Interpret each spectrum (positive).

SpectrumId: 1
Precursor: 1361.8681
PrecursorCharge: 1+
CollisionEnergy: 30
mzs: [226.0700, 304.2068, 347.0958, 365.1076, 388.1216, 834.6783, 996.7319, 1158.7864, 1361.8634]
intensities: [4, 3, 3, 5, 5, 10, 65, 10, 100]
ann: ["C10H12NO5+", "C22H26N+", null, null, "C14H23NNaO10+", null, null, null, "C68H126N2NaO23+ precursor"]
-> C68H126N2NaO23+; most likely C68H126N2O23 as [M+Na]+. No structure assigned. tR 410 s.
Chance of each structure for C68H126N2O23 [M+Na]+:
  iGb4Cer d18:1/24:0, CCCCCCCCCCCCCC=CC(O)C(COC1OC(CO)C(OC2OC(CO)C(O)C(OC3OC(CO)C(O)C(OC4OC(CO)C(O)C(O)C4NC(C)=O)C3O)C2O)C(O)C1O)NC(=O)CCCCCCCCCCCCCCCCCCCCCCC, p=0.05
  Gb4Cer d18:1/24:0, CCCCCCCCCCCCCC=CC(O)C(COC1OC(CO)C(OC2OC(CO)C(OC3OC(CO)C(O)C(OC4OC(CO)C(O)C(O)C4NC(C)=O)C3O)C(O)C2O)C(O)C1O)NC(=O)CCCCCCCCCCCCCCCCCCCCCCC, p=0.05
  none of these, p=0.90

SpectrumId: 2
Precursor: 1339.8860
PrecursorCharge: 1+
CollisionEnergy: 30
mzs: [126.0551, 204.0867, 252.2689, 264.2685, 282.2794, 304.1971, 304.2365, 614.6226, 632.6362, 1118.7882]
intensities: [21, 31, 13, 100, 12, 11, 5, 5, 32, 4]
ann: ["C6H8NO2+", "C8H14NO5+", "C17H34N+", "C18H34N+", "C18H36NO+", null, null, null, null, "C60H112NO17+"]
-> Tentatively GA1 d18:1/24:0, CCCCCCCCCCCCCC=CC(O)C(COC1OC(CO)C(OC2OC(CO)C(OC3OC(CO)C(O)C(OC4OC(CO)C(O)C(O)C4O)C3NC(C)=O)C(O)C2O)C(O)C1O)NC(=O)CCCCCCCCCCCCCCCCCCCCCCC or a related isomer (C68H126N2O23, [M+H]+). tR 411 s.
Chance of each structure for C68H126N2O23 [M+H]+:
  Gb4Cer d18:1/24:0, CCCCCCCCCCCCCC=CC(O)C(COC1OC(CO)C(OC2OC(CO)C(OC3OC(CO)C(O)C(OC4OC(CO)C(O)C(O)C4NC(C)=O)C3O)C(O)C2O)C(O)C1O)NC(=O)CCCCCCCCCCCCCCCCCCCCCCC, p=0.09
  GA1 d18:1/24:0, CCCCCCCCCCCCCC=CC(O)C(COC1OC(CO)C(OC2OC(CO)C(OC3OC(CO)C(O)C(OC4OC(CO)C(O)C(O)C4O)C3NC(C)=O)C(O)C2O)C(O)C1O)NC(=O)CCCCCCCCCCCCCCCCCCCCCCC, p=0.03
  none of these, p=0.88

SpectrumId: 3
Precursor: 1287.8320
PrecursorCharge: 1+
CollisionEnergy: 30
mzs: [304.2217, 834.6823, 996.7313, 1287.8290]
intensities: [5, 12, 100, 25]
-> Tentatively GM3 d20:1/22:0, CCCCCCCCCCCCCCCC=CC(O)C(COC1OC(CO)C(OC2OC(CO)C(O)C(OC3(C(=O)O)CC(O)C(NC(C)=O)C(C(O)C(O)CO)O3)C2O)C(O)C1O)NC(=O)CCCCCCCCCCCCCCCCCCCCC or a related isomer (C65H120N2O21, [M+Na]+). Class: Sphingolipids. tR 378 s.
Chance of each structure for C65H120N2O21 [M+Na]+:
  GM3 d18:1/24:0, CCCCCCCCCCCCCC=CC(O)C(COC1OC(CO)C(OC2OC(CO)C(O)C(OC3(C(=O)O)CC(O)C(NC(C)=O)C(C(O)C(O)CO)O3)C2O)C(O)C1O)NC(=O)CCCCCCCCCCCCCCCCCCCCCCC, p=0.14
  CCCCCCCCCCCCCCCCCCCCCC=CC(O)C(COC1OC(CO)C(OC2OC(CO)C(O)C(OC3(C(=O)O)CC(O)C(NC(C)=O)C(C(O)C(O)CO)O3)C2O)C(O)C1O)NC(=O)CCCCCCCCCCCCCCC, p=0.05
  CCCCCCCCCCCCCCCCCCCC=CC(O)C(COC1OC(CO)C(OC2OC(CO)C(O)C(OC3(C(=O)O)CC(O)C(NC(C)=O)C(C(O)C(O)CO)O3)C2O)C(O)C1O)NC(=O)CCCCCCCCCCCCCCCCC, p=0.04
  GM3 d20:1/22:0, CCCCCCCCCCCCCCCC=CC(O)C(COC1OC(CO)C(OC2OC(CO)C(O)C(OC3(C(=O)O)CC(O)C(NC(C)=O)C(C(O)C(O)CO)O3)C2O)C(O)C1O)NC(=O)CCCCCCCCCCCCCCCCCCCCC, p=0.03
  none of these, p=0.74

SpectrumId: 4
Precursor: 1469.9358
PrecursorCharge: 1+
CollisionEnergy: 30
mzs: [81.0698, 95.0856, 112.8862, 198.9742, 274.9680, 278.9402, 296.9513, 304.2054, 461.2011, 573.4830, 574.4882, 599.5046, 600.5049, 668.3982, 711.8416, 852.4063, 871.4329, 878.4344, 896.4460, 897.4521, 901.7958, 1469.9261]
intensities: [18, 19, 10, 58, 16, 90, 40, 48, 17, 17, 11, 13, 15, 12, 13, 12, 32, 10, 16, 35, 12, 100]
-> By mass alone: 95.0856 C7H11+, 81.0698 C6H9+. tR 528 s.

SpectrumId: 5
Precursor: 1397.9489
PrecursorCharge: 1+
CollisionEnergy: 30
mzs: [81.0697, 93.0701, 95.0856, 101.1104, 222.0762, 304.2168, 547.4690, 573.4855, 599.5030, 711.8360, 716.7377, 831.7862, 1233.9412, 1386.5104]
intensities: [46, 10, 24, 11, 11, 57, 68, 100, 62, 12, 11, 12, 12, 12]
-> Tentative composition C77H139O17P2+. Some main peaks are unassigned, so the spectrum may be mixed. tR 529 s.

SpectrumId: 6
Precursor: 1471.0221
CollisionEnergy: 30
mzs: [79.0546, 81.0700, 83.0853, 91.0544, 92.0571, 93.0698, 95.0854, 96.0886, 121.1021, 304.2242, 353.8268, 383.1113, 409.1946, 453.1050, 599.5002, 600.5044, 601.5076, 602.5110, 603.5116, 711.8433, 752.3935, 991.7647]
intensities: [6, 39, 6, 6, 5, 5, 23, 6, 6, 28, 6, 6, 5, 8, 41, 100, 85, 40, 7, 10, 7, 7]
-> By mass alone: 95.0854 C7H11+, 93.0698 C7H9+, 91.0544 C7H7+, 83.0853 C6H11+, 81.0700 C6H9+, 79.0546 C6H7+. tR 532 s.

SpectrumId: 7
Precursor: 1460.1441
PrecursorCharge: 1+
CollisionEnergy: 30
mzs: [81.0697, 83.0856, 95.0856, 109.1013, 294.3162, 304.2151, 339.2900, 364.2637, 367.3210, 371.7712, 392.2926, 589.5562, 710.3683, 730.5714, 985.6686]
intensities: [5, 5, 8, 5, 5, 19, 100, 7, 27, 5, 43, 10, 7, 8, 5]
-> By mass alone: 109.1013 C8H13+, 95.0856 C7H11+, 83.0856 C6H11+. tR 391 s.

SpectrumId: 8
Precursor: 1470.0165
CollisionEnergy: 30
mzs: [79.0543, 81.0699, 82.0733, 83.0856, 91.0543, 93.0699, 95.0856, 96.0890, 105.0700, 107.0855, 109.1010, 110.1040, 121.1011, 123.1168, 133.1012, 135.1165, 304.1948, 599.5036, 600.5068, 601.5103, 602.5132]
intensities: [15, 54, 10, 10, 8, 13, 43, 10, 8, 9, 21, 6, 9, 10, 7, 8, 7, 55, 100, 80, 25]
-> By mass alone: 135.1165 C10H15+, 133.1012 C10H13+, 123.1168 C9H15+, 121.1011 C9H13+, 109.1010 C8H13+, 107.0855 C8H11+, 105.0700 C8H9+, 95.0856 C7H11+, 93.0699 C7H9+, 91.0543 C7H7+, 83.0856 C6H11+, 81.0699 C6H9+, 79.0543 C6H7+. tR 533 s.

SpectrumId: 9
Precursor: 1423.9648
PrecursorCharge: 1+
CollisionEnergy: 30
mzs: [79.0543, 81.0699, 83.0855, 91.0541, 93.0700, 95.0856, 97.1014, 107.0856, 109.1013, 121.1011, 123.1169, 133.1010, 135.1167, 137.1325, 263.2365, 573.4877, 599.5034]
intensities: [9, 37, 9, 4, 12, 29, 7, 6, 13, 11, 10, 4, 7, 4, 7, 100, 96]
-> Composition C79H141O17P2+; not identified further. Some main peaks are unassigned, so the spectrum may be mixed. tR 531 s.

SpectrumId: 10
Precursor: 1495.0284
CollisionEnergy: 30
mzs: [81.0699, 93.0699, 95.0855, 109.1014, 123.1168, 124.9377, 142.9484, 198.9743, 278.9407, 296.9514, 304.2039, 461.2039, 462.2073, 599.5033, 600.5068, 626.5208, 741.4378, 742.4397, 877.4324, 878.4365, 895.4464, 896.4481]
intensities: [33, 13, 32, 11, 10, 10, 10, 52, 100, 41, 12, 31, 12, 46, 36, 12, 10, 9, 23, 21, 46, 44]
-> Tentative composition C83H148NO17P2+. Class: Glycerophospholipids. What was isolated is the M+2 isotope of that ion. The spectrum may be mixed. tR 538 s.

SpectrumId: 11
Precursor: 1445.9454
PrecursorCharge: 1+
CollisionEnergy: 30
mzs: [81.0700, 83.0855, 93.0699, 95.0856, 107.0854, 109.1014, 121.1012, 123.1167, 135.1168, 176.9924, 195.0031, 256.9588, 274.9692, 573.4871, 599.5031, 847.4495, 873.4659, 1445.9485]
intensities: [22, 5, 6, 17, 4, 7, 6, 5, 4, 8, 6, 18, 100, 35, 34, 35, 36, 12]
ann: ["C6H9+", "C6H11+", "C7H9+", "C7H11+", "C8H11+", "C8H13+", "C9H13+", "C9H15+", "C10H15+", "C3H7NaO5P+", "C3H9NaO6P+", "C3H8NaO8P2+", "C3H10NaO9P2+", null, null, null, null, "C79H140NaO17P2+ precursor"]
-> C79H140NaO17P2+; most likely C79H140O17P2 as [M+Na]+. No structure assigned. tR 529 s.

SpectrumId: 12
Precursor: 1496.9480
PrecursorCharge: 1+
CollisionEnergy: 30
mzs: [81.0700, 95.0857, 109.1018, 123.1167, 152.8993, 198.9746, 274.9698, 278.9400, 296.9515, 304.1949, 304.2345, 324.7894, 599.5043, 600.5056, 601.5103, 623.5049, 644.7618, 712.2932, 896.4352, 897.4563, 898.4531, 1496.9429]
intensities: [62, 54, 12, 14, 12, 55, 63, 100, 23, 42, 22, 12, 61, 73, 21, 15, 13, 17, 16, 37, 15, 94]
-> By mass alone: 123.1167 C9H15+, 109.1018 C8H13+, 95.0857 C7H11+, 81.0700 C6H9+. tR 535 s.

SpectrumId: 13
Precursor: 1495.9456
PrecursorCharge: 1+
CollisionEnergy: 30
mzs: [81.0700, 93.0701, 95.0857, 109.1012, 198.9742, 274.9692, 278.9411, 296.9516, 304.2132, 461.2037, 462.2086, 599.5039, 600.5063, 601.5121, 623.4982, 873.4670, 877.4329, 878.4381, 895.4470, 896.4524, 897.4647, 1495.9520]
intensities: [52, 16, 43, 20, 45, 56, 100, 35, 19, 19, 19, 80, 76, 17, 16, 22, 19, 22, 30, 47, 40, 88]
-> By mass alone: 109.1012 C8H13+, 95.0857 C7H11+, 93.0701 C7H9+, 81.0700 C6H9+. tR 533 s.

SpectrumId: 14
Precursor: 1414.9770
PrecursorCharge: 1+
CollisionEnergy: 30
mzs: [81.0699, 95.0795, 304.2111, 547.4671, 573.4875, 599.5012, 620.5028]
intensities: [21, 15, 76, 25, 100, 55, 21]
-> Tentative composition C77H142NO17P2+. This scan alone may not settle the call. Some main peaks are unassigned, so the spectrum may be mixed. tR 528 s.

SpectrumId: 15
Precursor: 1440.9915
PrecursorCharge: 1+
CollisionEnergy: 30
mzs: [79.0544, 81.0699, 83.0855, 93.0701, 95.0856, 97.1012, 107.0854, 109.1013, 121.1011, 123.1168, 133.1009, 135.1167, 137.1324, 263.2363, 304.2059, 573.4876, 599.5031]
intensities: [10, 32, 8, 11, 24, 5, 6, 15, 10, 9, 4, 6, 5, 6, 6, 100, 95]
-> Tentative composition C79H144NO17P2+. Some main peaks are unassigned, so the spectrum may be mixed. tR 529 s.

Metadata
Sample origin: Homo sapiens
Instrument: Thermo Q Exactive HF hybrid Orbitrap
Sample: material: iPSC-derived cardiomyocytes; mass range: highmz; treatment: fatty acid supplementation; genotype: HADHA mutant; method: reversed phase C18, positive mode; time: 6 days
Title: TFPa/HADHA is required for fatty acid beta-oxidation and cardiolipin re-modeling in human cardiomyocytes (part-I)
